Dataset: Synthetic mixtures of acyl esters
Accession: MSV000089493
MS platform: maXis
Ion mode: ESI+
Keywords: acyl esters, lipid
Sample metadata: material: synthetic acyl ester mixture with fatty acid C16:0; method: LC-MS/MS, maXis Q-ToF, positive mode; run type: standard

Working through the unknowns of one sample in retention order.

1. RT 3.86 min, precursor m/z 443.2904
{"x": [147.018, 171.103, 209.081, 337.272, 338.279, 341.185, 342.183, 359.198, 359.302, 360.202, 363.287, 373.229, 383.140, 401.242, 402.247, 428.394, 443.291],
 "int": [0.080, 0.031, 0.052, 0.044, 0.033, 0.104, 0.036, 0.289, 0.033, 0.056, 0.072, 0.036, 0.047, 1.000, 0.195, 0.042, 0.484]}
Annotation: Candidate ion formulas, none certain: C26H39N2O4+ 0.20. Neutral losses: C3H6 to 401.242.

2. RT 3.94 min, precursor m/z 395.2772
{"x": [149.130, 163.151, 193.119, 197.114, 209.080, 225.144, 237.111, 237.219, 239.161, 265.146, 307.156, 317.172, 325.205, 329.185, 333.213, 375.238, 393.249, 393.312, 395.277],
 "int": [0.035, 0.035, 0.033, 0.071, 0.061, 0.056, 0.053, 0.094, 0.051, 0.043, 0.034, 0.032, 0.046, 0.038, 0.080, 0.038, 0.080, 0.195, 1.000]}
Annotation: Best ion formula, uncertain: C21H40NaO5+. This scan alone may not settle the call.

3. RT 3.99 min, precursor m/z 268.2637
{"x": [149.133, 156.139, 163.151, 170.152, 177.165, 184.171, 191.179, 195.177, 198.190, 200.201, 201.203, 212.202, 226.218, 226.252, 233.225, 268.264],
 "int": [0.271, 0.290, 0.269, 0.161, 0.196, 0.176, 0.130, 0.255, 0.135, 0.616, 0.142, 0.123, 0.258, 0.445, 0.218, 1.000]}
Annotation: Best ion formula, uncertain: C17H34NO+.

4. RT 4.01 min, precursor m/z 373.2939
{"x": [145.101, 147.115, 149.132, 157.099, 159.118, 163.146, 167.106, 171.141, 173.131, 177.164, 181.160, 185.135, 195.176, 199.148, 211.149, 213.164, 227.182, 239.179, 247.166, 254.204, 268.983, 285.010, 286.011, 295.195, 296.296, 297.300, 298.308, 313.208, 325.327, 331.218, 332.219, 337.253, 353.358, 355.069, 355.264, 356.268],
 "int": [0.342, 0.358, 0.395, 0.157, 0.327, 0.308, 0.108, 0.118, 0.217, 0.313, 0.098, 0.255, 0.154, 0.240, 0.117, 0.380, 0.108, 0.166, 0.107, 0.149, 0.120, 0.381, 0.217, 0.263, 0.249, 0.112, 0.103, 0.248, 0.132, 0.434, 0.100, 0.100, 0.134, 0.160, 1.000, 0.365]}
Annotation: Best ion formula, uncertain: C21H41O5+. The call may need more than this one scan. Much of the strong signal is not assigned to this ion.

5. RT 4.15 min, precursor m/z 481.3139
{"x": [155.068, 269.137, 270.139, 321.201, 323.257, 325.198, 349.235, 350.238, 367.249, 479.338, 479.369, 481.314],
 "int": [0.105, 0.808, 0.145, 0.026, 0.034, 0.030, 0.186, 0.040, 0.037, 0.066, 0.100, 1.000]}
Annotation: Likely formula C25H46O7 ([M+Na]+, ion C25H46NaO7+).

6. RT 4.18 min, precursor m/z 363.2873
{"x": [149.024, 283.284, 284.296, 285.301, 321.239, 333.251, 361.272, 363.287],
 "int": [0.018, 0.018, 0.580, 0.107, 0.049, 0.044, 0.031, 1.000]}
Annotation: The ion is C21H40NaO3+. This ion alone may not settle the call.

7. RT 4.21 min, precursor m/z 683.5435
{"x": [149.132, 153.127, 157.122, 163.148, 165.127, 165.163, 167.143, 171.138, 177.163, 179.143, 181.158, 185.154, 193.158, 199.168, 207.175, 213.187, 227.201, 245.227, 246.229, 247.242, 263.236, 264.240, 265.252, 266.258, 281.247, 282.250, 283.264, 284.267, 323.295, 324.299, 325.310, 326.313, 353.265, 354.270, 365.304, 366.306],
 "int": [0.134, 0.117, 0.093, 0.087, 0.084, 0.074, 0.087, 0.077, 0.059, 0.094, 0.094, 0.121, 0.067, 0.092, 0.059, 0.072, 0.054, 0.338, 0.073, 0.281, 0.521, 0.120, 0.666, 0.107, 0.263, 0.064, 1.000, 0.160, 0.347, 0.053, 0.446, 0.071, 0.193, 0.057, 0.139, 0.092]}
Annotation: By mass alone: 171.138 C10H19O2+, 167.143 C11H19O+, 165.163 C12H21+, 165.127 C11H17O+, 163.148 C12H19+, 157.122 C9H17O2+, 153.127 C10H17O+, 149.132 C11H17+.

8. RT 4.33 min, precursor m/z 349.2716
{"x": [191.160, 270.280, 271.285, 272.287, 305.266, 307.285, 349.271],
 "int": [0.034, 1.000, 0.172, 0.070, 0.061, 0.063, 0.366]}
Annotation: The ion is C20H38NaO3+. This ion alone may not settle the call. Much of the strong signal is not assigned to this ion.
